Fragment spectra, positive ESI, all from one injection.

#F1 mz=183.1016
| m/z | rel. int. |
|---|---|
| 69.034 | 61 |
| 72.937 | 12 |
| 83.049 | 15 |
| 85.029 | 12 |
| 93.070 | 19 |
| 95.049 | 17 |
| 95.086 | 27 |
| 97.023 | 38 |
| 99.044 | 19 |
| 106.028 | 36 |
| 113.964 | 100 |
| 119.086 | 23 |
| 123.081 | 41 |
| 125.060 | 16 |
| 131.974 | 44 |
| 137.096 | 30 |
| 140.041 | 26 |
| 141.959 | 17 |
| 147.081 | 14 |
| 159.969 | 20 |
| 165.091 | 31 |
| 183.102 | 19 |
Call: Likely formula C10H14O3 ([M+H]+, ion C10H15O3+). (p = 0.71). Elutes at 2.0 min.
Peak assignments: 183.102 C10H15O3+ precursor | 165.091 C10H13O2+ loss of H2O | 147.081 C10H11O+ loss of 2 H2O | 137.096 C9H13O+ loss of CH2O2 | 125.060 C7H9O2+ loss of C3H6O | 123.081 C8H11O+ loss of C2H4O2 | 119.086 C9H11+ loss of CH2O2 + H2O | 99.044 C5H7O2+ loss of C5H8O | 95.086 C7H11+ loss of C3H4O3 | 95.049 C6H7O+ loss of C4H8O2 | 93.070 C7H9+ loss of C3H6O3 | 85.029 C4H5O2+ loss of C6H10O | 83.049 C5H7O+ | 69.034 C4H5O+

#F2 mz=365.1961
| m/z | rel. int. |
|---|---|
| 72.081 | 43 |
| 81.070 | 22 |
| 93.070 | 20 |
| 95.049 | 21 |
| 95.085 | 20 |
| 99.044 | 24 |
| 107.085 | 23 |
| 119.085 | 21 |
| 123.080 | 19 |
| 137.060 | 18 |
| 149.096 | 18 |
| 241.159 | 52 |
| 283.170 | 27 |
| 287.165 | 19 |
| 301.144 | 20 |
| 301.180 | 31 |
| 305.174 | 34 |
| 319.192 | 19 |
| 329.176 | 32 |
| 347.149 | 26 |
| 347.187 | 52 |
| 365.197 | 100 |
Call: Likely formula C20H28O6 ([M+H]+, ion C20H29O6+). (p = 0.84). Elutes at 2.0 min.
Peak assignments: 365.197 C20H29O6+ precursor | 347.187 C20H27O5+ loss of H2O | 329.176 C20H25O4+ loss of 2 H2O | 319.192 C19H27O4+ loss of CH2O2 | 305.174 C18H25O4+ loss of C2H4O2 | 301.180 C19H25O3+ loss of CH2O2 + H2O | 301.144 C18H21O4+ loss of C2H8O2 | 287.165 C18H23O3+ loss of C2H6O3 | 283.170 C19H23O2+ loss of CH6O4 | 241.159 C17H21O+ | 149.096 C10H13O+ | 137.060 C8H9O2+ | 123.080 C8H11O+ | 119.085 C9H11+ | 107.085 C8H11+ | 99.044 C5H7O2+ | 95.085 C7H11+ | 95.049 C6H7O+ | 93.070 C7H9+ | 81.070 C6H9+

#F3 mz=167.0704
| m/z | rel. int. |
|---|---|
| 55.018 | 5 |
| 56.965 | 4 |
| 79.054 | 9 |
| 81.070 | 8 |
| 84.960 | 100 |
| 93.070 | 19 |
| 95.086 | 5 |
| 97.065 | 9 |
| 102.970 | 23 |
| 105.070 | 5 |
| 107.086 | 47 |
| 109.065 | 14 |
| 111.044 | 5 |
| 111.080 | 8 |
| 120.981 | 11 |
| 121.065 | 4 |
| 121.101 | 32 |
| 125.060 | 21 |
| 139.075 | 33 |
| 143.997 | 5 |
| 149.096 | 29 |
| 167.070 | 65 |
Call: Likely formula C9H10O3 ([M+H]+, ion C9H11O3+). Elutes at 2.0 min.

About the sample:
Source given for the study: environmental samples
Instrument: Q Exactive
Preparation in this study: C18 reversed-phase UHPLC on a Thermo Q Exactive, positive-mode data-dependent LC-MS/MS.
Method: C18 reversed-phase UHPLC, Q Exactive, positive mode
Dataset: EMP 500 Metabolomics
